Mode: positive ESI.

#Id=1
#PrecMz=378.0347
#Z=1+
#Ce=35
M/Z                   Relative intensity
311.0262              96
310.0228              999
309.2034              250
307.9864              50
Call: Reads as inorganic or metal-containing ion. This scan alone may not settle the call. Estimated probability 0.78. Elutes at 47.1 min.

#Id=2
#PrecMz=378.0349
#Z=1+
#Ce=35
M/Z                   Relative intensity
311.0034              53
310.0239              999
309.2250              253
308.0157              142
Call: Reads as inorganic or metal-containing ion. This scan alone may not settle the call. Estimated probability 0.78. Elutes at 47.1 min.

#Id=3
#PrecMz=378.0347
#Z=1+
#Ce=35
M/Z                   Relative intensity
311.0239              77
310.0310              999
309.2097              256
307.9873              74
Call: Reads as inorganic or metal-containing ion. This scan alone may not settle the call. Estimated probability 0.78. Elutes at 47.1 min.

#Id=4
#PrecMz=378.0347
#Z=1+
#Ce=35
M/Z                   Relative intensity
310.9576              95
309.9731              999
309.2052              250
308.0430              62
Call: Reads as inorganic or metal-containing ion. Estimated probability 0.80. Elutes at 47.2 min.

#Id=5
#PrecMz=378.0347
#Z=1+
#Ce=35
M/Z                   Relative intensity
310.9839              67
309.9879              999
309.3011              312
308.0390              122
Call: Reads as inorganic or metal-containing ion. This scan alone may not settle the call. Estimated probability 0.78. Elutes at 47.2 min.

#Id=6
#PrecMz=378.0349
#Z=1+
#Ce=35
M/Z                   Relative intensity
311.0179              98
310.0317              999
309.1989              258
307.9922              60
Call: Reads as inorganic or metal-containing ion. This scan alone may not settle the call. Estimated probability 0.78. Elutes at 47.2 min.

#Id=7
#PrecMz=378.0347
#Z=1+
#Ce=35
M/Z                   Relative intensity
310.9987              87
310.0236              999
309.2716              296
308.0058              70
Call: Reads as inorganic or metal-containing ion. This scan alone may not settle the call. Estimated probability 0.78. Elutes at 47.2 min.

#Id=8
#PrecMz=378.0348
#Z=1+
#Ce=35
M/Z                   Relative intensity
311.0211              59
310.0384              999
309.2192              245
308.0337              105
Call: Reads as inorganic or metal-containing ion. This scan alone may not settle the call. Estimated probability 0.78. Elutes at 47.3 min.

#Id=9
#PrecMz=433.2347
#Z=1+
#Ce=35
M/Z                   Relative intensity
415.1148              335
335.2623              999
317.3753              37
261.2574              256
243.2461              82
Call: Tentative composition C21H38O7P+. Much of the strong signal is not assigned to this ion. Elutes at 47.3 min.

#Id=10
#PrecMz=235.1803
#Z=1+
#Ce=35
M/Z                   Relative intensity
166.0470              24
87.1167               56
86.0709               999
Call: Tentative composition C14H23N2O+. Much of the strong signal is not assigned to this ion. Elutes at 47.3 min.

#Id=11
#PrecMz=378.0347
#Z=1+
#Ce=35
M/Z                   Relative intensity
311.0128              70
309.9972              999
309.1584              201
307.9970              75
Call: Reads as inorganic or metal-containing ion. This scan alone may not settle the call. Estimated probability 0.78. Elutes at 47.3 min.

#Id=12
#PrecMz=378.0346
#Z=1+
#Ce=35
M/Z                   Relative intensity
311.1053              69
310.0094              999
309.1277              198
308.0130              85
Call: Reads as inorganic or metal-containing ion. This scan alone may not settle the call. Estimated probability 0.78. Elutes at 47.3 min.

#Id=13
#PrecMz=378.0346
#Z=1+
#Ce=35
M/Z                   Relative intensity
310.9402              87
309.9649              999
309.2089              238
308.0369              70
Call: Reads as inorganic or metal-containing ion. Estimated probability 0.65. Elutes at 47.4 min.

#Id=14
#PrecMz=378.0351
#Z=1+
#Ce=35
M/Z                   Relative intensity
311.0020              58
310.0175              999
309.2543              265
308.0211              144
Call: Reads as inorganic or metal-containing ion. This scan alone may not settle the call. Estimated probability 0.78. Elutes at 47.4 min.

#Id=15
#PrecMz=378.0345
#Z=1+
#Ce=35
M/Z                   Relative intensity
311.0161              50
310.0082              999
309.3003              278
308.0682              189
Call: Reads as inorganic or metal-containing ion. This scan alone may not settle the call. Estimated probability 0.78. Elutes at 47.4 min.

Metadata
Listed for the study as a whole: Jatropha curcas, blank sample
Mass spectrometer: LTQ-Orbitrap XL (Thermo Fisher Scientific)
Sample metadata: tissue: fruit; isolate: KDRI2022_SE15_JC0001; organism: Jatropha curcas; dev stage: stage 1 (female flower-buds)
Title: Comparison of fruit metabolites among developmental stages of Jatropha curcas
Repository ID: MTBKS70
